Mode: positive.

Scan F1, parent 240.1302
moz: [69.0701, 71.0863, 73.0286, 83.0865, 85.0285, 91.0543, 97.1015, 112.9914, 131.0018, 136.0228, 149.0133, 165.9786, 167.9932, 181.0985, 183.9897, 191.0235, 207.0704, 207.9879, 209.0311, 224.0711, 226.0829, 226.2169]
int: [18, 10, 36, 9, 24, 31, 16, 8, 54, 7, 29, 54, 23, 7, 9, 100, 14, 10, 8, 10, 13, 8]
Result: Low-mass fragments fit 85.0285 C4H5O2+, 73.0286 C3H5O2+, 69.0701 C5H9+. Retention time: 19.2 min.

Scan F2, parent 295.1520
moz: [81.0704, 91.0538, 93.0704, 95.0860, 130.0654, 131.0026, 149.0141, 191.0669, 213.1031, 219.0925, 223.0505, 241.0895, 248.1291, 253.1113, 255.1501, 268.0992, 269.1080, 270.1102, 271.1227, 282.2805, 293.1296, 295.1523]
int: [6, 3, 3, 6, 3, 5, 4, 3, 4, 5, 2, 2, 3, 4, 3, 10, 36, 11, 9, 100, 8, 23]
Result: Low-mass fragments fit 95.0860 C7H11+, 81.0704 C6H9+. Retention time: 19.3 min.

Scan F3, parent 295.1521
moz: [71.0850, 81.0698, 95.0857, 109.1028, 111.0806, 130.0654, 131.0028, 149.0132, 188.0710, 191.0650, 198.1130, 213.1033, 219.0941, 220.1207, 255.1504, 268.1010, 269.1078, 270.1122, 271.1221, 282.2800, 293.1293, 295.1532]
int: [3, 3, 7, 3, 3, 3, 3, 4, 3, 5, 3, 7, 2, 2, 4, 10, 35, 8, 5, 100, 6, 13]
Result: Tentative composition C14H24NaO5+. The call may need more than this one scan. Much of the strong signal is not assigned to this ion. Retention time: 19.4 min.

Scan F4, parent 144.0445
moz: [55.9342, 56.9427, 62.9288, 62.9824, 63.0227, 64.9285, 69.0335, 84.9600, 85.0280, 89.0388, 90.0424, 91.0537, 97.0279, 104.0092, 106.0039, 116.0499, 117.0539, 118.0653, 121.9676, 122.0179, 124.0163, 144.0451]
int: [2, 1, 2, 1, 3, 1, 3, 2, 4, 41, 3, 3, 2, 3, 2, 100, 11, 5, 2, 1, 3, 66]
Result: Tentative composition C9H6NO+. The call may need more than this one scan. Estimated probability 0.84. Retention time: 19.2 min.
Peak assignments: 89.0388: C7H5+ (loss of C2HNO); 116.0499: C8H6N+ (loss of CO); 144.0451: C9H6NO+ (precursor)

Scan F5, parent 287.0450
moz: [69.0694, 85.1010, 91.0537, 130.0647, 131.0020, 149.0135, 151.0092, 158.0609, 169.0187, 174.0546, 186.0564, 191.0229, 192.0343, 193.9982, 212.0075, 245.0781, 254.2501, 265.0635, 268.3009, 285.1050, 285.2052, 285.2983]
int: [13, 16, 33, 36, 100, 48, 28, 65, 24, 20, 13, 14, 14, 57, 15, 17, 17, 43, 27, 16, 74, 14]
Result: The ion is C13H13NaO4P+. Another ion of the same compound would help confirm this. Retention time: 19.1 min.

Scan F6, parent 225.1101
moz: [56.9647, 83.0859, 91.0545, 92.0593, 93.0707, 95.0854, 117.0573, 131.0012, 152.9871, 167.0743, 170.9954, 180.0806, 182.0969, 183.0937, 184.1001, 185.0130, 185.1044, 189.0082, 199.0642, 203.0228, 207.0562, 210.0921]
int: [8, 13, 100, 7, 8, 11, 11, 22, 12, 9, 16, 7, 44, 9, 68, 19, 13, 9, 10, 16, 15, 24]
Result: Low-mass fragments fit 95.0854 C7H11+, 83.0859 C6H11+. Retention time: 18.8 min.

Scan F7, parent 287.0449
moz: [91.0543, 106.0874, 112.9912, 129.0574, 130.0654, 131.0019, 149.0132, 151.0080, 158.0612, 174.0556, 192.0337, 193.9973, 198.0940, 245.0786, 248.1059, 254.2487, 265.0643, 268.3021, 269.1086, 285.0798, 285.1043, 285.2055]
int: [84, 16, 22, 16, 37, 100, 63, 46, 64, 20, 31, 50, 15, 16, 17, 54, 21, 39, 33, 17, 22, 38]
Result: The ion is C13H13NaO4P+. Another ion of the same compound would help confirm this. Retention time: 19.0 min.

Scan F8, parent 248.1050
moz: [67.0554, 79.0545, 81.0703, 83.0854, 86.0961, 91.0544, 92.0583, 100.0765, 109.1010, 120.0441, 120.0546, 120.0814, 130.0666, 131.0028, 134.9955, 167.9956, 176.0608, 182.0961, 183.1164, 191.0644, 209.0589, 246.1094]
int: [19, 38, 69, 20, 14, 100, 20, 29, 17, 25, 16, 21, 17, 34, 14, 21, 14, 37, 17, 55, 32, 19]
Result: Low-mass fragments fit 120.0814 C8H10N+, 109.1010 C8H13+, 100.0765 C5H10NO+, 91.0544 C7H7+, 86.0961 C5H12N+, 83.0854 C6H11+, 81.0703 C6H9+, 79.0545 C6H7+. Retention time: 18.9 min.

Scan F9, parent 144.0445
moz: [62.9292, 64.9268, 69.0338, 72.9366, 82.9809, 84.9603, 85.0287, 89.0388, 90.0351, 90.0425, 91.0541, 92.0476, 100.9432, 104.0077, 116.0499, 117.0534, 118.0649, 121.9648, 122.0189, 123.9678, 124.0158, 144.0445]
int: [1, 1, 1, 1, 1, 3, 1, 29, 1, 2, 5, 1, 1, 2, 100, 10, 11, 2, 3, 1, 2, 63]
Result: Tentative composition C9H6NO+. May be an in-source fragment. Estimated probability 0.82. Retention time: 19.1 min.
Peak assignments: 89.0388: C7H5+ (loss of C2HNO); 116.0499: C8H6N+ (loss of CO); 144.0445: C9H6NO+ (precursor)

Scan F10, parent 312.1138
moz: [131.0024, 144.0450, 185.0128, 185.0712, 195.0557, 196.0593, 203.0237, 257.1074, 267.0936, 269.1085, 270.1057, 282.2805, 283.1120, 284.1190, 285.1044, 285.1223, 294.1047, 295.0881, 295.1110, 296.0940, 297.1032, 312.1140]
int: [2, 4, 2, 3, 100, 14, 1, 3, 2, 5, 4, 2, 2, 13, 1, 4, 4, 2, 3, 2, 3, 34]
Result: Ion C20H14N3O+, likely [M+H]+ of C20H13N3O; structure open. Estimated probability 0.77. Retention time: 18.8 min.
Peak assignments: 144.0450: C9H6NO+; 195.0557: C12H7N2O+; 269.1085: C19H13N2+ (loss of HNCO); 284.1190: C19H14N3+ (loss of CO); 312.1140: C20H14N3O+ (precursor)

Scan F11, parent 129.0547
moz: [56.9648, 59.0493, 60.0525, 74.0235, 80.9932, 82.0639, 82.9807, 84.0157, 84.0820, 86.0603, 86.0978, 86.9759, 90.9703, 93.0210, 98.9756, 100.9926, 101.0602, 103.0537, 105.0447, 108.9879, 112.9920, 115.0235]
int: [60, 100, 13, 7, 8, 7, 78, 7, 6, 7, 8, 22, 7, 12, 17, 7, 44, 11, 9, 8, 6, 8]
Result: Tentative composition C6H9O3+. Much of the strong signal is not assigned to this ion. Retention time: 18.8 min.

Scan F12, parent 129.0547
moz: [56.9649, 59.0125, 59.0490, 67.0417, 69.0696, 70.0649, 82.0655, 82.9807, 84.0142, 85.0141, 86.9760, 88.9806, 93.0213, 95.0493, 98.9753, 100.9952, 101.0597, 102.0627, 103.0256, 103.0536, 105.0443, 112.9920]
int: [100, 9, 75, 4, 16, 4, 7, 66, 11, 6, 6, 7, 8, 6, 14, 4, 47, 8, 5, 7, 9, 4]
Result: Tentative composition C6H9O3+. Much of the strong signal is not assigned to this ion. Retention time: 18.8 min.

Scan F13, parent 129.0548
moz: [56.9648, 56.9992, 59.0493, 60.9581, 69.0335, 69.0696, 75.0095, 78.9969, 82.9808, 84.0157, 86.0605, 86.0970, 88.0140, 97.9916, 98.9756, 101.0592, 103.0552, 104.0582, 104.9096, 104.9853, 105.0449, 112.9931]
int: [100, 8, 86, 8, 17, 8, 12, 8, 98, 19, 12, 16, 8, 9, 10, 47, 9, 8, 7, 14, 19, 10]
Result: Mass differences fit CO to 101.0592, C2H4O2 to 69.0335. Low-mass fragments fit 69.0696 C5H9+, 69.0335 C4H5O+, 59.0493 C3H7O+. Retention time: 18.8 min.

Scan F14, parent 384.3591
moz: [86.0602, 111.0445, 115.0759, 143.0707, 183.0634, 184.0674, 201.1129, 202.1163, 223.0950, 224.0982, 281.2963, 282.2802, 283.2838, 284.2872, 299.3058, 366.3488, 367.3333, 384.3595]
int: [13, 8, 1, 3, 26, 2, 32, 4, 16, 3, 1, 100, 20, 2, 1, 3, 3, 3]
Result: Low-mass fragments fit 111.0445 C6H7O2+, 86.0602 C4H8NO+. Retention time: 19.3 min.

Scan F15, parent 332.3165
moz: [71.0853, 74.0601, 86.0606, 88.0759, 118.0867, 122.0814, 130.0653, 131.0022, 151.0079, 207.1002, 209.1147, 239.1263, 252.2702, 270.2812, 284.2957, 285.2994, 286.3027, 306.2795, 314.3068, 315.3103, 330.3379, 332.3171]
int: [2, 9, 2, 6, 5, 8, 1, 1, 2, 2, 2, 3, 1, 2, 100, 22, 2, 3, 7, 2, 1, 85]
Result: Ion C19H42NO3+, likely [M+H]+ of C19H41NO3; structure open. Estimated probability 0.77. Retention time: 19.4 min.
Chance of each structure for C19H41NO3 [M+H]+: CCCCCCCCCCCCCCC[N+]([O-])(CCO)CCO (in silico) 20%; something else 80%
Peak assignments: 74.0601: C3H8NO+; 88.0759: C4H10NO+; 118.0867: C5H12NO2+; 122.0814: C4H12NO3+; 284.2957: C18H38NO+ (loss of CH4O2); 314.3068: C19H40NO2+ (loss of H2O); 332.3171: C19H42NO3+ (precursor)

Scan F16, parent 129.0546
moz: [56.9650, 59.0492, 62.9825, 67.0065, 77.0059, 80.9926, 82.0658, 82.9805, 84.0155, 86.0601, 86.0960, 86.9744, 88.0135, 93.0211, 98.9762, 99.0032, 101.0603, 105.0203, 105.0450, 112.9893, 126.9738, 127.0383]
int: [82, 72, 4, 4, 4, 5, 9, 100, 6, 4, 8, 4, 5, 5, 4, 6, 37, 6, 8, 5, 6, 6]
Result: Tentative composition C6H9O3+. Much of the strong signal is not assigned to this ion. Retention time: 18.9 min.

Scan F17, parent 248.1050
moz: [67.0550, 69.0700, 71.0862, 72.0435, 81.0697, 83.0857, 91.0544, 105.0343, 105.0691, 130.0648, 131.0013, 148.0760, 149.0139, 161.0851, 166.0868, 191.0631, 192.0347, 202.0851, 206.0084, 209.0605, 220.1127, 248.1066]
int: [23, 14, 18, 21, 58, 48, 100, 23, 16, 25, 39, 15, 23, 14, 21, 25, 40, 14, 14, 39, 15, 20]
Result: Low-mass fragments fit 130.0648 C9H8N+, 91.0544 C7H7+, 83.0857 C6H11+, 81.0697 C6H9+, 71.0862 C5H11+, 69.0700 C5H9+, 67.0550 C5H7+. Formula candidates: C10H19NO4P+ 0.16. Retention time: 19.0 min.

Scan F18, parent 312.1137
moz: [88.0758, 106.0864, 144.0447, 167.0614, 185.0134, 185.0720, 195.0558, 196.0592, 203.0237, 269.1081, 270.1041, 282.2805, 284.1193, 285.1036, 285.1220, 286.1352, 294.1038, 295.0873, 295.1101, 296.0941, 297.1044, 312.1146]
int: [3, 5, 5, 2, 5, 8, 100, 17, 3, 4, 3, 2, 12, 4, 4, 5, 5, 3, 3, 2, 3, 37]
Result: Ion C20H14N3O+, likely [M+H]+ of C20H13N3O; structure open. Estimated probability 0.77. Retention time: 18.8 min.
Peak assignments: 144.0447: C9H6NO+; 185.0720: C11H9N2O+; 195.0558: C12H7N2O+; 284.1193: C19H14N3+ (loss of CO); 294.1038: C20H12N3+ (loss of H2O); 312.1146: C20H14N3O+ (precursor)

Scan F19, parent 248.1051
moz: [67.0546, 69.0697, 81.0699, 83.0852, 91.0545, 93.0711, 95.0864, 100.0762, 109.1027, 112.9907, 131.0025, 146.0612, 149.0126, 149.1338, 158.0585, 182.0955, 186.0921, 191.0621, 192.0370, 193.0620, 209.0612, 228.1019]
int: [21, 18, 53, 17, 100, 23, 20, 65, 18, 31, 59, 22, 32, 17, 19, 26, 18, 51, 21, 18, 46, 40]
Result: Low-mass fragments fit 100.0762 C5H10NO+, 95.0864 C7H11+, 91.0545 C7H7+, 83.0852 C6H11+, 81.0699 C6H9+, 69.0697 C5H9+, 67.0546 C5H7+. Retention time: 18.9 min.

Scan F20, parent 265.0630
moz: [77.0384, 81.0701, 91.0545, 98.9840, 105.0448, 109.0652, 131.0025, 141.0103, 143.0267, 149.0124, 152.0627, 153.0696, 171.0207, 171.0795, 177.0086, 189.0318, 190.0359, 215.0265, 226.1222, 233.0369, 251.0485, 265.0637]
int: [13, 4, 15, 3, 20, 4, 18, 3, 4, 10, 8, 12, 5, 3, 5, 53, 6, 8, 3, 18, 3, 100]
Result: [M+H]+ of C13H13O4P; best candidate, uncertain: methyl diphenyl phosphate, COP(=O)(Oc1ccccc1)Oc1ccccc1. Estimated probability 0.57. Retention time: 19.0 min.
Chance of each structure for C13H13O4P [M+H]+: methyl diphenyl phosphate, COP(=O)(Oc1ccccc1)Oc1ccccc1 57%; something else 43%
Peak assignments: 77.0384: C6H5+; 81.0701: C6H9+; 91.0545: C7H7+; 98.9840: H4O4P+; 109.0652: C7H9O+; 152.0627: C12H8+•; 153.0696: C12H9+; 171.0207: C7H8O3P+ (loss of C6H6O); 189.0318: C7H10O4P+ (loss of C6H4); 233.0369: C12H10O3P+ (loss of CH4O); 251.0485: C12H12O4P+ (loss of CH2); 265.0637: C13H14O4P+ (precursor)

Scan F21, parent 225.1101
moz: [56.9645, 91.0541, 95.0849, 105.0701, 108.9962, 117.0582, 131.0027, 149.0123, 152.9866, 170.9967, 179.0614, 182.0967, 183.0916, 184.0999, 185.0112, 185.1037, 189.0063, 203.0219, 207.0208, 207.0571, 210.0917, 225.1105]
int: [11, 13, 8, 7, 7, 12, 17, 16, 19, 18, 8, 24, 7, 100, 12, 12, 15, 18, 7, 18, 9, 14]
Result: Low-mass fragments fit 91.0541 C7H7+. Retention time: 18.8 min.

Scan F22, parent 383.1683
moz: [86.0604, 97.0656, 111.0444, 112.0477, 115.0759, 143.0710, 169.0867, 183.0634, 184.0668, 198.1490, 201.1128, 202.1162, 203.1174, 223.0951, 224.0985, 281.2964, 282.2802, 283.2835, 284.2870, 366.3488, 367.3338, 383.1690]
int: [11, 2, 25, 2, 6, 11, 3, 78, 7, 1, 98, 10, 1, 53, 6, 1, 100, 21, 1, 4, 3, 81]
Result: Ion C17H28NaO8+, likely [M+Na]+ of C17H28O8; structure open. Estimated probability 0.94. Retention time: 19.3 min.
Peak assignments: 111.0444: C6H7O2+; 115.0759: C6H11O2+; 143.0710: C7H11O3+; 183.0634: C7H12NaO4+; 201.1128: C10H17O4+; 223.0951: C10H16NaO4+; 383.1690: C17H28NaO8+ (precursor)

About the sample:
MS platform: maXis
Study design: Paired omics dataset of Pseudomonas, Streptomyces and Nocardia strains grown in different media, with medium controls and blanks. Metabolites were profiled by LC-MS for molecular networking.
Preparation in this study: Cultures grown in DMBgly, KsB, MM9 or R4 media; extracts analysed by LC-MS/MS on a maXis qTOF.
Sample metadata: run type: medium control; medium: DMBgly
Dataset: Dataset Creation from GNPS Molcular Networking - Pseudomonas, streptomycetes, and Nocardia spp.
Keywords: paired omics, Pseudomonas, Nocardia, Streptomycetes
